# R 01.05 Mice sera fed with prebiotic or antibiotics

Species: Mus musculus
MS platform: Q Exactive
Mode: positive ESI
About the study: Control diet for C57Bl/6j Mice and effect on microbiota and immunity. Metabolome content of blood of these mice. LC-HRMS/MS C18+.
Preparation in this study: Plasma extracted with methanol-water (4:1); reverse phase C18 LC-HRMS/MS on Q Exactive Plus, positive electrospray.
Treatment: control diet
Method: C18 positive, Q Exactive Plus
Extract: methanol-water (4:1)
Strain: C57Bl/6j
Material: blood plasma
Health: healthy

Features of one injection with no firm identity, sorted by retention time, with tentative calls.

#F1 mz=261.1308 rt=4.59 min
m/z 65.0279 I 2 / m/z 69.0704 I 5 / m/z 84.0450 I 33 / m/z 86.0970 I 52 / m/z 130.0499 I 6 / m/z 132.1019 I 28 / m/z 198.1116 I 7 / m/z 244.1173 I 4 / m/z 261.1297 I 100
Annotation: By mass alone: 86.0970 C5H12N+, 84.0450 C4H6NO+, 69.0704 C5H9+. Possible markers: 86.0970 (leucine or isoleucine immonium), 84.0450 (glutamate or glutamine fragment). Formula: undetermined. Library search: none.

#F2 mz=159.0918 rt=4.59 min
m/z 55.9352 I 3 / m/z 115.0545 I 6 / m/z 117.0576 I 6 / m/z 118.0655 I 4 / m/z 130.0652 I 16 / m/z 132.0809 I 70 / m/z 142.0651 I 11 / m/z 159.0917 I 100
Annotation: C10H11N2+; most likely C10H10N2 as [M+H]+. No structure assigned. (p = 0.81).
Ranked candidates for C10H10N2 [M+H]+: 1,2,3,4-tetrahydropyrrolo[2,3-b]indole, c1ccc2c3c([nH]c2c1)NCC3: 0.15 | something else: 0.85
Fragment ions: m/z 159.0917 precursor | m/z 142.0651 C10H8N+ loss of NH3 | m/z 132.0809 C9H10N+ loss of HCN | m/z 130.0652 C9H8N+ loss of CH3N | m/z 118.0655 C8H8N+ loss of C2H3N | m/z 115.0545 C9H7+ loss of CH4N2

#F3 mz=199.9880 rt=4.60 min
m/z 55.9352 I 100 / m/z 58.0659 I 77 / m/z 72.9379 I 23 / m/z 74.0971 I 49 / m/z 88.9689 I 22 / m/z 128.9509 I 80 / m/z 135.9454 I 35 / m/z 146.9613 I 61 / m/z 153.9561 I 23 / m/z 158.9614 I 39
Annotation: Reads as inorganic or metal-containing ion. (p = 0.80)

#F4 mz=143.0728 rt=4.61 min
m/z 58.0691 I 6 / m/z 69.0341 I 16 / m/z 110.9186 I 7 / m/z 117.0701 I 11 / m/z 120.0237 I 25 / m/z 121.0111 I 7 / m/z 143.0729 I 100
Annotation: By mass alone: 69.0341 C4H5O+. Formula: undetermined. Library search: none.

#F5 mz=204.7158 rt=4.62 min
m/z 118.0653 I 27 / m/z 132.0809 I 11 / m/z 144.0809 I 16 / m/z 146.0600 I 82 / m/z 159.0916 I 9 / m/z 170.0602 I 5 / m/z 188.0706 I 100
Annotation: Formula: undetermined. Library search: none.

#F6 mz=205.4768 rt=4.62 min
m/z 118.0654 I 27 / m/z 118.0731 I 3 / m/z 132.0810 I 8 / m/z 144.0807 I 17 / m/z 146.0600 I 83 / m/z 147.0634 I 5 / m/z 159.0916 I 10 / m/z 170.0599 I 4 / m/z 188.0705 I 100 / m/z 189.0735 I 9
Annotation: Formula: undetermined. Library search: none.

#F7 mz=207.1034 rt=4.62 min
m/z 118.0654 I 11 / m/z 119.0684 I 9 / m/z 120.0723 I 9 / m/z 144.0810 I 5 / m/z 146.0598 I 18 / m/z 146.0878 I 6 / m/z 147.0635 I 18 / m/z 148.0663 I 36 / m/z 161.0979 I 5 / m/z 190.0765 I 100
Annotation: Tentative composition C11H13N2O2+. The selected precursor is its M+2 isotope peak.

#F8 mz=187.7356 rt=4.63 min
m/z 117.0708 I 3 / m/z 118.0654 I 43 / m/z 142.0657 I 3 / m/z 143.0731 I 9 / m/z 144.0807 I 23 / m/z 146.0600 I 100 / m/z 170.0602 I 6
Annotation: Formula: undetermined. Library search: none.

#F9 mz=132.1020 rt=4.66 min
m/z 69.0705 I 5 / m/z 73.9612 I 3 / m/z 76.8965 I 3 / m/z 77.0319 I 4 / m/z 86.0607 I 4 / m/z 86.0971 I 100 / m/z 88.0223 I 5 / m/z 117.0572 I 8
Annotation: Tentatively Isoleucine, CCC(C)C(N)C(=O)O or a related isomer (C6H13NO2, [M+H]+). Likely class: Carboxylic acids and derivatives. (p = 0.52).
Ranked candidates for C6H13NO2 [M+H]+: Isoleucine, CCC(C)C(N)C(=O)O: 0.52 | Leucine, CC(C)CC(N)C(=O)O: 0.09 | Norleucine, CCCCC(N)C(=O)O: 0.03 | something else: 0.36
Fragment ions: m/z 86.0971 C5H12N+ loss of CH2O2 | m/z 86.0607 C4H8NO+ loss of C2H6O | m/z 69.0705 C5H9+ loss of CH5NO2

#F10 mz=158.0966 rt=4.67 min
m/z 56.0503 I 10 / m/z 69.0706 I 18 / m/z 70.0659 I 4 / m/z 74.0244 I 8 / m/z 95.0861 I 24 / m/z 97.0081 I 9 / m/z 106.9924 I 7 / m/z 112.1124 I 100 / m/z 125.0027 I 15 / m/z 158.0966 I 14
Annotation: Tentative composition C11H12N+. Possibly formed in the source. Some main peaks are unassigned, so the spectrum may be mixed.

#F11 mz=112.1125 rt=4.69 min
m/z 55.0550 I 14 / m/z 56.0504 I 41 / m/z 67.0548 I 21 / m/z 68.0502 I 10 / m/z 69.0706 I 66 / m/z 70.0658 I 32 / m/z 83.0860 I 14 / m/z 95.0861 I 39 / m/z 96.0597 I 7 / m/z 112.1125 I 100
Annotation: C7H14N+; most likely C7H13N as [M+H]+. No structure assigned. (p = 0.82).
Fragment ions: m/z 112.1125 precursor | m/z 95.0861 C7H11+ loss of NH3 | m/z 83.0860 C6H11+ loss of CH3N | m/z 70.0658 C4H8N+ loss of C3H6 | m/z 69.0706 C5H9+ loss of C2H5N | m/z 68.0502 C4H6N+ loss of C3H8 | m/z 67.0548 C5H7+ loss of C2H7N | m/z 56.0504 C3H6N+ loss of C4H8 | m/z 55.0550 C4H7+ loss of C3H7N

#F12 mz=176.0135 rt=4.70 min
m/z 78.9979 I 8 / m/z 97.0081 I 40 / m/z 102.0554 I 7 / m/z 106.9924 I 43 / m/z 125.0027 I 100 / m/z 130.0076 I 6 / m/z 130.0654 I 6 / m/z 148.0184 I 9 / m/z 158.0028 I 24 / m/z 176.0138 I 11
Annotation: Precursor loses H2O to 158.0028. Formula: undetermined. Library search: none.

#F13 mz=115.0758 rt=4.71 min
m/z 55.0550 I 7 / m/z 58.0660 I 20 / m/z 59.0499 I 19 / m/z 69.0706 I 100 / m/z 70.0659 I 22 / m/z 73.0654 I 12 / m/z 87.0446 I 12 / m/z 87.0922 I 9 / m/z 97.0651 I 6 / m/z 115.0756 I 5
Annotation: Precursor loses C2H4 to 87.0446, C2H2O to 73.0654, CH2O2 to 69.0706. By mass alone: 97.0651 C6H9O+, 87.0446 C4H7O2+, 73.0654 C4H9O+, 70.0659 C4H8N+, 69.0706 C5H9+, 59.0499 C3H7O+, 58.0660 C3H8N+, 55.0550 C4H7+. Possible markers: 70.0659 (proline immonium). Formula: undetermined. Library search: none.

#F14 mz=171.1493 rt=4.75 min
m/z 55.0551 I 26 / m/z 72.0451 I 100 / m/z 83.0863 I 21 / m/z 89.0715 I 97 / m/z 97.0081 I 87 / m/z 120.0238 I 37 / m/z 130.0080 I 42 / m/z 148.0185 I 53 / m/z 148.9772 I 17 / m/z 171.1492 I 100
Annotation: C9H19N2O+; most likely C9H18N2O as [M+H]+. No structure assigned. (p = 0.78).
Ranked candidates for C9H18N2O [M+H]+: 3-Cyclohexyl-1,1-dimethylurea, CN(C)C(=O)NC1CCCCC1: 0.43 | something else: 0.57
Fragment ions: m/z 171.1492 precursor | m/z 89.0715 C3H9N2O+ loss of C6H10 | m/z 83.0863 C6H11+ loss of C3H8N2O | m/z 72.0451 C3H6NO+ loss of C6H13N | m/z 55.0551 C4H7+

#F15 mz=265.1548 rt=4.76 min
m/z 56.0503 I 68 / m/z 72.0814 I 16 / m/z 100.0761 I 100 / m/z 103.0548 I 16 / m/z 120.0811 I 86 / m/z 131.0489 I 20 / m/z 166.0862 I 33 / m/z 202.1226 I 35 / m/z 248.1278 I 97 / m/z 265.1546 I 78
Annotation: Tentatively 2-(5-aminopentanoylamino)-3-phenylpropanoic acid, NCCCCC(=O)NC(Cc1ccccc1)C(=O)O (C14H20N2O3, [M+H]+). (p = 0.60).
Ranked candidates for C14H20N2O3 [M+H]+: 2-(5-aminopentanoylamino)-3-phenylpropanoic acid, NCCCCC(=O)NC(Cc1ccccc1)C(=O)O: 0.60 | something else: 0.40
Fragment ions: m/z 265.1546 precursor | m/z 202.1226 C13H16NO+ loss of CH5NO2 | m/z 166.0862 C9H12NO2+ loss of C5H9NO | m/z 131.0489 C9H7O+ | m/z 120.0811 C8H10N+ | m/z 103.0548 C8H7+ | m/z 100.0761 C5H10NO+ | m/z 72.0814 C4H10N+ | m/z 56.0503 C3H6N+

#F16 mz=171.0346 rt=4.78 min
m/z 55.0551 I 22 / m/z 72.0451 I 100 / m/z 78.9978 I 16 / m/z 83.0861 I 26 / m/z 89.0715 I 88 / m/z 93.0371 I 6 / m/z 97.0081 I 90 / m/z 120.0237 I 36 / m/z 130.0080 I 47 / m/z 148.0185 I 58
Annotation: By mass alone: 55.0551 C4H7+. Formula: undetermined. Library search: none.

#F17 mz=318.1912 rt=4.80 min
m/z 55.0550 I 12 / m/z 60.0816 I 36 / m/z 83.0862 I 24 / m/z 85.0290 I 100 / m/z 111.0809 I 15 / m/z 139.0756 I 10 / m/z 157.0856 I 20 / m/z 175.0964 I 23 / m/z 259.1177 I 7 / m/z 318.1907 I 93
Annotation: Tentatively the lipid CAR 8:1;O2 (C15H27NO6, [M+H]+). (p = 0.69).
Fragment ions: m/z 318.1907 precursor | m/z 259.1177 C12H19O6+ loss of C3H9N | m/z 175.0964 C8H15O4+ | m/z 157.0856 C8H13O3+ | m/z 139.0756 C8H11O2+ | m/z 111.0809 C7H11O+ | m/z 85.0290 C4H5O2+ | m/z 83.0862 C6H11+ | m/z 60.0816 C3H10N+ | m/z 55.0550 C4H7+

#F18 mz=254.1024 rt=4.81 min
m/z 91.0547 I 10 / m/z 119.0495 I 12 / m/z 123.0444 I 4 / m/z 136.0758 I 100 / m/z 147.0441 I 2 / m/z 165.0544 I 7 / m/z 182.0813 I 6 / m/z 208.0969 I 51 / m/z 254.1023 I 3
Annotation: Tentatively N-Lactoyl-tyrosine (N-Lac-Tyr), CC(O)C(=O)NC(Cc1ccc(O)cc1)C(=O)O (C12H15NO5, [M+H]+). Likely class: Carboxylic acids and derivatives. (p = 0.65).
Ranked candidates for C12H15NO5 [M+H]+: N-Lactoyl-tyrosine (N-Lac-Tyr), CC(O)C(=O)NC(Cc1ccc(O)cc1)C(=O)O: 0.65 | something else: 0.35
Fragment ions: m/z 254.1023 precursor | m/z 208.0969 C11H14NO3+ loss of CH2O2 | m/z 182.0813 C9H12NO3+ loss of C3H4O2 | m/z 165.0544 C9H9O3+ loss of C3H7NO2 | m/z 136.0758 C8H10NO+ | m/z 123.0444 C7H7O2+ | m/z 119.0495 C8H7O+ | m/z 91.0547 C7H7+

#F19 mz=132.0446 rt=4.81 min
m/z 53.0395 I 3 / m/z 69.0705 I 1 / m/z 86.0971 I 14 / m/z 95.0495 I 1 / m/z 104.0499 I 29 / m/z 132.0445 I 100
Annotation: Tentative composition C8H6NO+. A better scan would help confirm this. (p = 0.74).
Ranked candidates for C8H5NO [M+H]+: Benzoyl cyanide, N#CC(=O)c1ccccc1: 0.11 | 4-cyanobenzaldehyde, N#Cc1ccc(C=O)cc1: 0.04 | something else: 0.85
Fragment ions: m/z 132.0445 precursor | m/z 104.0499 C7H6N+ loss of CO

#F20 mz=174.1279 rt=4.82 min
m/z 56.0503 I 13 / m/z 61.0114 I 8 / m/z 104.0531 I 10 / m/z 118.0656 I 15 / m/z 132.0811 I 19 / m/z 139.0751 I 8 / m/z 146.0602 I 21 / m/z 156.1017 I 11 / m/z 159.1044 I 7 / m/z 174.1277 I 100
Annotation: Tentative composition C12H16N+. (p = 0.87).
Ranked candidates for C12H15N [M+H]+: 2,2,4-Trimethyl-1,2-dihydroquinoline, CC1=CC(C)(C)Nc2ccccc21: 0.13 | something else: 0.87
Fragment ions: m/z 174.1277 precursor | m/z 159.1044 C11H13N+• | m/z 132.0811 C9H10N+ loss of C3H6 | m/z 118.0656 C8H8N+ loss of C4H8 | m/z 56.0503 C3H6N+

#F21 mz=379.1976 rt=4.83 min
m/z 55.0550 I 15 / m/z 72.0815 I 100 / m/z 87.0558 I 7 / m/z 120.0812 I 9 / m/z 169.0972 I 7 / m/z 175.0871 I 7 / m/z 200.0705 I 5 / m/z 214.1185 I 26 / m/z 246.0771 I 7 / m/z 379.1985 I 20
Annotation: Likely Val-Asn-Phe, CC(C)C(N)C(=O)NC(CC(N)=O)C(=O)NC(Cc1ccccc1)C(=O)O or a close isomer (C18H26N4O5, [M+H]+). (p = 0.78).
Ranked candidates for C18H26N4O5 [M+H]+: Val-Asn-Phe, CC(C)C(N)C(=O)NC(CC(N)=O)C(=O)NC(Cc1ccccc1)C(=O)O: 0.78 | something else: 0.22
Fragment ions: m/z 379.1985 precursor | m/z 246.0771 C13H12NO4+ | m/z 214.1185 C9H16N3O3+ | m/z 175.0871 C10H11N2O+ | m/z 169.0972 C8H13N2O2+ | m/z 120.0812 C8H10N+ | m/z 87.0558 C3H7N2O+ | m/z 72.0815 C4H10N+ | m/z 55.0550 C4H7+

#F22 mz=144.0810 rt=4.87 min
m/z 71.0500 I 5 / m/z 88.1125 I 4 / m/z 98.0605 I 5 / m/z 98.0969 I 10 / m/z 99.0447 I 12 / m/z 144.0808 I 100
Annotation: Tentative composition C10H10N+. A better scan would help confirm this.

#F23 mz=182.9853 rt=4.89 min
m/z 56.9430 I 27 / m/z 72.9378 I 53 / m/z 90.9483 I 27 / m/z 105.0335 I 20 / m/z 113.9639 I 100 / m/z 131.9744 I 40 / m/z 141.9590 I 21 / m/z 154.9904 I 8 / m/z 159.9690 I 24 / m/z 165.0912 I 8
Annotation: Likely iron adduct ion: FeC5H7N2O2+. A better scan would help confirm this. (p = 0.92)

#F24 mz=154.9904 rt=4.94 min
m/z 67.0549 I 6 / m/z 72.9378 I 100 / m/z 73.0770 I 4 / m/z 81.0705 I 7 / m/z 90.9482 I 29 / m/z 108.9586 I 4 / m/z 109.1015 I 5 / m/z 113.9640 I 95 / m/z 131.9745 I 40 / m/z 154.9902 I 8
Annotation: Reads as inorganic or metal-containing ion. (p = 0.80)

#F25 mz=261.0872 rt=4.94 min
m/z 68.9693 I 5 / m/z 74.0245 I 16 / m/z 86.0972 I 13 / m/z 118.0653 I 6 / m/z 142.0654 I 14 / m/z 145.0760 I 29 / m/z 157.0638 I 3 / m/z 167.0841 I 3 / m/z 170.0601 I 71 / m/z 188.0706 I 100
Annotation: Likely O=C(O)C1Cc2c([nH]c3ccccc23)C(C(=O)O)N1 (C13H12N2O4, [M+H]+). (p = 0.72).
Ranked candidates for C13H12N2O4 [M+H]+: O=C(O)C1Cc2c([nH]c3ccccc23)C(C(=O)O)N1: 0.72 | something else: 0.28
Fragment ions: m/z 188.0706 C11H10NO2+ loss of C2H3NO2 | m/z 170.0601 C11H8NO+ loss of C2H5NO3 | m/z 145.0760 C9H9N2+ | m/z 142.0654 C10H8N+ | m/z 118.0653 C8H8N+ | m/z 74.0245 C2H4NO2+

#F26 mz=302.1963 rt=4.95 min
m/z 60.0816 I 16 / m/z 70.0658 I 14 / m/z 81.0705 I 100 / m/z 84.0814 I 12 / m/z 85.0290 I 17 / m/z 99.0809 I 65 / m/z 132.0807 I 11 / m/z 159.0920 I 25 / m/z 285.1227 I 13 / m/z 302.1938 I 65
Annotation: Tentative formulas, best first: C15H28NO5+, score 0.75. The first would be C15H27NO5 as [M+H]+. Under C15H28NO5+: fragments: 132.0807 C9H10N+, 99.0809 C6H11O+, 85.0290 C4H5O2+, 84.0814 C5H10N+, 81.0705 C6H9+, 70.0658 C4H8N+, 60.0816 C3H10N+. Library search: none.

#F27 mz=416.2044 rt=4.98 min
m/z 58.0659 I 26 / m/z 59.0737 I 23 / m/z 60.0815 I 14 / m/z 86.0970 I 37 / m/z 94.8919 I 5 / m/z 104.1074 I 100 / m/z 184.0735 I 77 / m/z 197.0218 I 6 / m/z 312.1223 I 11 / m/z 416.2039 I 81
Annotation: Tentatively the lipid LPC 8:0;O2 (C16H34NO9P, [M+H]+). (p = 0.62).
Fragment ions: m/z 416.2039 precursor | m/z 312.1223 C11H23NO7P+ | m/z 197.0218 C5H10O6P+ | m/z 184.0735 C5H15NO4P+ | m/z 104.1074 C5H14NO+ | m/z 86.0970 C5H12N+ | m/z 60.0815 C3H10N+ | m/z 58.0659 C3H8N+

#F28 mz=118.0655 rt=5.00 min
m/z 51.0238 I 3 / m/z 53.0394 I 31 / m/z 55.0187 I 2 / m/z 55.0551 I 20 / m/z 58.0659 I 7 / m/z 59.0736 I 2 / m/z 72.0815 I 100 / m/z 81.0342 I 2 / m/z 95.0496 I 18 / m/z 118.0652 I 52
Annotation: Composition C8H8N+; not identified further. Possibly formed in the source.

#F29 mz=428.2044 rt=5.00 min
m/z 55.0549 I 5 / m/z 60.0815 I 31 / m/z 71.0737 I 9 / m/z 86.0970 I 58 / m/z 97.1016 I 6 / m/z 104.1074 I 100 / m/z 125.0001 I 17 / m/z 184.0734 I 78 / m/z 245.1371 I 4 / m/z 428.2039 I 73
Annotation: Probably LPC 9:1;O2, C17H34NO9P, as [M+H]+. (p = 0.77).
Fragment ions: m/z 428.2039 precursor | m/z 184.0734 C5H15NO4P+ | m/z 125.0001 C2H6O4P+ | m/z 104.1074 C5H14NO+ | m/z 97.1016 C7H13+ | m/z 86.0970 C5H12N+ | m/z 60.0815 C3H10N+ | m/z 55.0549 C4H7+

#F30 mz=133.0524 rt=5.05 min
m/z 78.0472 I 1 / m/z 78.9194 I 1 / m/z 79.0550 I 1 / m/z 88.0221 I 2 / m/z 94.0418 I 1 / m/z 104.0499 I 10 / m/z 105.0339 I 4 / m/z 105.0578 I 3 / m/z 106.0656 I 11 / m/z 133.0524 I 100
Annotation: Precursor loses CO to 105.0578. By mass alone: 104.0499 C7H6N+, 79.0550 C6H7+. Formula: undetermined. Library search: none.

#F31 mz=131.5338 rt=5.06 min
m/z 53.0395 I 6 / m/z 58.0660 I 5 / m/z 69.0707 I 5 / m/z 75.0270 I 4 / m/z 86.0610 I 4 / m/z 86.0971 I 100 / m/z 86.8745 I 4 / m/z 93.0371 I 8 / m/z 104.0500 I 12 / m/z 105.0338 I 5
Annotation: Formula: undetermined. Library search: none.

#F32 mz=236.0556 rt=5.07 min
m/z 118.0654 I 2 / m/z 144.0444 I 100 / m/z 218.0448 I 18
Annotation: C11H10NO5+; most likely C11H9NO5 as [M+H]+. No structure assigned. (p = 0.73).
Fragment ions: m/z 218.0448 C11H8NO4+ loss of H2O | m/z 144.0444 C9H6NO+ loss of C2H4O4

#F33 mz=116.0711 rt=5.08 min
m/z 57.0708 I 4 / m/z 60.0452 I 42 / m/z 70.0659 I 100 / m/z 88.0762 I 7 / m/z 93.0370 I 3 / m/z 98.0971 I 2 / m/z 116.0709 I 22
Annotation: Likely Proline, O=C(O)C1CCCN1 (C5H9NO2, [M+H]+). (p = 0.85).
Ranked candidates for C5H9NO2 [M+H]+: Proline, O=C(O)C1CCCN1: 0.85 | something else: 0.15
Fragment ions: m/z 116.0709 precursor | m/z 88.0762 C4H10NO+ loss of CO | m/z 70.0659 C4H8N+ pyrrolinium (proline/pyrrolidine immonium) | m/z 60.0452 C2H6NO+ loss of C3H4O

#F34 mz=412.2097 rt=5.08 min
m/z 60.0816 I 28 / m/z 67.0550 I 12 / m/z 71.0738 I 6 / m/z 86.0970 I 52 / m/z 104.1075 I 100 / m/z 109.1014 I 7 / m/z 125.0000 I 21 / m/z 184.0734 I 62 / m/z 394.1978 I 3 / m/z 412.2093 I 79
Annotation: Tentatively the lipid LPC 9:1;O (C17H34NO8P, [M+H]+). (p = 0.76).
Fragment ions: m/z 412.2093 precursor | m/z 184.0734 C5H15NO4P+ | m/z 125.0000 C2H6O4P+ | m/z 109.1014 C8H13+ | m/z 104.1075 C5H14NO+ | m/z 86.0970 C5H12N+ | m/z 67.0550 C5H7+ | m/z 60.0816 C3H10N+
